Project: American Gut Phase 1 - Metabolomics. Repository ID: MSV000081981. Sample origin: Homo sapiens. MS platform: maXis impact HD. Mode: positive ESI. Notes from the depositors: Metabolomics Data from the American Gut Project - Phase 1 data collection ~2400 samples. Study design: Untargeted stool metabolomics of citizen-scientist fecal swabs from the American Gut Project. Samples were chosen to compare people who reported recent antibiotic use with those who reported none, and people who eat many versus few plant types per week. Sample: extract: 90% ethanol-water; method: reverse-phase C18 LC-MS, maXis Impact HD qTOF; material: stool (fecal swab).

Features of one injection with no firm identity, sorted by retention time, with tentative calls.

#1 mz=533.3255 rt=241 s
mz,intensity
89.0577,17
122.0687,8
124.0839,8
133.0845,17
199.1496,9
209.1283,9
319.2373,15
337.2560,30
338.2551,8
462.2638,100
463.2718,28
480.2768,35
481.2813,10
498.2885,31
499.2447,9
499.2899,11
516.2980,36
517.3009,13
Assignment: [M+NH4]+ of C26H45NO7S; probably Taurocholic acid, CC(CCC(=O)NCCS(=O)(=O)O)C1CCC2C3C(O)CC4CC(O)CCC4(C)C3CC(O)C12C or a near isomer. Class: Steroids and steroid derivatives.
Annotated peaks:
209.1283: C11H17N2O2+
319.2373: C19H31N2O2+
463.2718: C23H43O7S+ loss of C3H6N2
480.2768: C26H42NO5S+ loss of 2 H2O + NH3
498.2885: C26H44NO6S+ loss of H2O + NH3
516.2980: C26H46NO7S+ loss of NH3
Possible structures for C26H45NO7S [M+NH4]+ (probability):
Taurocholic acid, CC(CCC(=O)NCCS(=O)(=O)O)C1CCC2C3C(O)CC4CC(O)CCC4(C)C3CC(O)C12C: 0.41
CC(CCC(=O)NCCS(=O)(=O)O)C1CCC2C3(O)CCC4CC(O)CCC4(C)C3CC(O)C12C: 0.09
CC(CCC(=O)NCCS(=O)(=O)O)C1CCC2C3C(O)CC4CC(O)CCC4(C)C3(O)CCC12C: 0.05
CC1CC(O)CC2CC(O)C3C(CC(O)C4(C)C(C(C)CCC(=O)NCCS(=O)(=O)O)CCC34)C12: 0.05
CC(CCC(=O)NCCS(=O)(=O)O)C1C(O)CC2C3C(O)CC4CC(O)CCC4(C)C3CCC21C: 0.04
other: 0.36

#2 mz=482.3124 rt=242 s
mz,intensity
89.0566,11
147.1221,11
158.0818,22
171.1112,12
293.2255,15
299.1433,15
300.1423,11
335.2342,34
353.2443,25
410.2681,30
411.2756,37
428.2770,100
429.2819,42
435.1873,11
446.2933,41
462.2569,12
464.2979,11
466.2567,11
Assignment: Ion formula probably C26H44NO7+. This ion alone may not settle the call.
Annotated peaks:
158.0818: C7H12NO3+
300.1423: C14H22NO6+
410.2681: C26H36NO3+ loss of H8O4
428.2770: C26H38NO4+ loss of 3 H2O
464.2979: C26H42NO6+ loss of H2O

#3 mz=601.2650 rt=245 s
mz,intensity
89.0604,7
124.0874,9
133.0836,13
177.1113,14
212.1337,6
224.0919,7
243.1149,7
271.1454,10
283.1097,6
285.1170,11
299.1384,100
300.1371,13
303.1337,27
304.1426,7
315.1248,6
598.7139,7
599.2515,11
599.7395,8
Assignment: Ion formula probably C33H37N4O7+. Class: Tetrapyrroles and derivatives.
Annotated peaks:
124.0874: C6H10N3+
224.0919: C11H14NO4+
243.1149: C19H15+
285.1170: C11H17N4O5+
299.1384: C17H19N2O3+
300.1371: C21H18NO+
303.1337: C16H19N2O4+
304.1426: C19H18N3O+

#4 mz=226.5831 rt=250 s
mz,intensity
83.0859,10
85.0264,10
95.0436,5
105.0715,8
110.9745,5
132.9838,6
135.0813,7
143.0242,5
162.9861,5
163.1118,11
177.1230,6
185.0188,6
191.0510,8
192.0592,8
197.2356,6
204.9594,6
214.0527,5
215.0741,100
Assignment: No confident match or formula.

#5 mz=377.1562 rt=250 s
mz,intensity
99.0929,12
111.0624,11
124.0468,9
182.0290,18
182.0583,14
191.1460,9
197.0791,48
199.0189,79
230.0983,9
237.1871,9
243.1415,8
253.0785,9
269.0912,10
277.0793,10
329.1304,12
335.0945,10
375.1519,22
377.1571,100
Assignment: Ion formula probably C18H26NaO7+. This scan alone may not settle the call.

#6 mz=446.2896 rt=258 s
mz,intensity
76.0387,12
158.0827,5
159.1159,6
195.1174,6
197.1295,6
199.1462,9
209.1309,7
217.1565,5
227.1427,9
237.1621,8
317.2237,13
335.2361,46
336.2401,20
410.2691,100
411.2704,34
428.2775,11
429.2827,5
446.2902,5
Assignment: Ion formula probably C26H40NO5+. This scan alone may not settle the call.
Annotated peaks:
76.0387: C2H6NO2+
159.1159: C12H15+
195.1174: C15H15+
209.1309: C16H17+
227.1427: C16H19O+
237.1621: C18H21+
335.2361: C24H31O+
410.2691: C26H36NO3+ loss of 2 H2O
428.2775: C26H38NO4+ loss of H2O
446.2902: C26H40NO5+ (precursor)

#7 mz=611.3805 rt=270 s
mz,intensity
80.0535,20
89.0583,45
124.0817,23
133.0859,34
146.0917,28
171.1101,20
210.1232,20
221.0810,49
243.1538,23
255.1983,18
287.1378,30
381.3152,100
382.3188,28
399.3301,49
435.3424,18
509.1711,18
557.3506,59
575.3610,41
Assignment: Precursor loses 2 H2O to 575.3610, 3 H2O to 557.3506. Small ions: 146.0917 C5H12N3O2+, 133.0859 C6H13O3+.

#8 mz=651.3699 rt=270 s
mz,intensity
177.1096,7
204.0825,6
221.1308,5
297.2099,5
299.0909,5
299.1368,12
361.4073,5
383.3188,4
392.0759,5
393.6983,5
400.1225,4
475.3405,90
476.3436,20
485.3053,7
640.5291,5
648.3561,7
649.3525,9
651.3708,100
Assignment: Likely formula C33H56O11 ([M+Na]+, ion C33H56NaO11+). Class: Steroids and steroid derivatives. This ion alone may not settle the call.
Annotated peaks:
299.0909: C17H15O5+
485.3053: C24H46NaO8+
651.3708: C33H56NaO11+ (precursor)

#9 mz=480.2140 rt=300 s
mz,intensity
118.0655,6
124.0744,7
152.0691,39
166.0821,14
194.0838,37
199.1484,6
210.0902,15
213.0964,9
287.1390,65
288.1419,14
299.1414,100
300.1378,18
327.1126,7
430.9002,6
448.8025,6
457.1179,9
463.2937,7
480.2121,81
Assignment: Ion formula probably C26H30N3O6+. This scan alone may not settle the call.
Annotated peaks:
118.0655: C8H8N+
166.0821: C4H12N3O4+
194.0838: C13H10N2+•
199.1484: C15H19+
210.0902: C14H12NO+
287.1390: C16H19N2O3+
299.1414: C22H19O+
300.1378: C21H18NO+

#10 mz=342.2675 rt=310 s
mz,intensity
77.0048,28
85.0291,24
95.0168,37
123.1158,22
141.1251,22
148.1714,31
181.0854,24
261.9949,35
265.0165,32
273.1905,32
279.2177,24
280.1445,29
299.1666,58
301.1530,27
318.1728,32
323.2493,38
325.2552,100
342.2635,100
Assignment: Small ions: 123.1158 C9H15+, 85.0291 C4H5O2+.

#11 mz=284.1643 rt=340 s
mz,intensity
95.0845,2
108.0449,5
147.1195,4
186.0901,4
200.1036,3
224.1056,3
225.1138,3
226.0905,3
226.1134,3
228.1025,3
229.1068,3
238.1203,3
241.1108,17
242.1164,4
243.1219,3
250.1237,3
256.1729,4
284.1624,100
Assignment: Likely formula C18H21NO2 ([M+H]+, ion C18H22NO2+).
Annotated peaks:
95.0845: C7H11+
108.0449: C6H6NO+
186.0901: C12H12NO+ loss of C6H10O
224.1056: C15H14NO+ loss of C3H8O
225.1138: C15H15NO+•
228.1025: C14H14NO2+ loss of C4H8
241.1108: C15H15NO2+•
250.1237: C17H16NO+ loss of CH6O
284.1624: C18H22NO2+ (precursor)

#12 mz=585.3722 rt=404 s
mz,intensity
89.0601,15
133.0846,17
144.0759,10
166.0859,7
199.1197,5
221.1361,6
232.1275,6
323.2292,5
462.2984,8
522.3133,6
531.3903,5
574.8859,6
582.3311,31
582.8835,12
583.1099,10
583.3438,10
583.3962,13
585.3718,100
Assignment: Small ions: 144.0759 C5H10N3O2+, 89.0601 C4H9O2+.

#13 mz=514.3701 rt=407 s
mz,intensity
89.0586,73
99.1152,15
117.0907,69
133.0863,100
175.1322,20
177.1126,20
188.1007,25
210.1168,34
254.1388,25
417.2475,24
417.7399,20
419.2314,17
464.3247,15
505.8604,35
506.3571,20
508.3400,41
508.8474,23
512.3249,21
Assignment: Ion formula probably C28H52NO7+. This scan alone may not settle the call. Much of the strong signal is not assigned to this ion.

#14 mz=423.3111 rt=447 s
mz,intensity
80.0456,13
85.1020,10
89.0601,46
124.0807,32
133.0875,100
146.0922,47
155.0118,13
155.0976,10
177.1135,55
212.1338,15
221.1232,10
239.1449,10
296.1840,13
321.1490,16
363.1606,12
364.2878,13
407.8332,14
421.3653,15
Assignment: Ion formula probably C25H43O5+.

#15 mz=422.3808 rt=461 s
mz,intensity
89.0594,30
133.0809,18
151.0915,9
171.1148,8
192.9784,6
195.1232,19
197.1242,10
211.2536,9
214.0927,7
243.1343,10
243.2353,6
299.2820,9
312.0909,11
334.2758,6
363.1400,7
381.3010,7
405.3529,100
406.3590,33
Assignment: Ion formula probably C23H52NO5+. This scan alone may not settle the call.

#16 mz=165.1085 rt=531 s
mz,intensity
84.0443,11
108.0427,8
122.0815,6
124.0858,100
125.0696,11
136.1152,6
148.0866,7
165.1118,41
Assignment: Not annotated.

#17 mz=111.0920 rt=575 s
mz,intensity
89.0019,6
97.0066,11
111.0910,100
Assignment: Ion formula C6H11N2+; adduct and structure open. This scan alone may not settle the call.

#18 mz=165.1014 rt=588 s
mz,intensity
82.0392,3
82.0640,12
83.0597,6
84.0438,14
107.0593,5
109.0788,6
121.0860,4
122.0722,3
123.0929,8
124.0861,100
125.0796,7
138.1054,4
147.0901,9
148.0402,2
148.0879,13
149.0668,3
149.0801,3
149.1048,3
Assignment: Small ions: 124.0861 C6H10N3+, 84.0438 C4H6NO+, 83.0597 C4H7N2+.

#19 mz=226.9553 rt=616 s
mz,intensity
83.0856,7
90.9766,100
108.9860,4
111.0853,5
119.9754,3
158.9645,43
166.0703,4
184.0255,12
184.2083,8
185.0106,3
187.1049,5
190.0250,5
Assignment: Probably not a sample metabolite as such: salt cluster ion, C3H3O6Na4+.
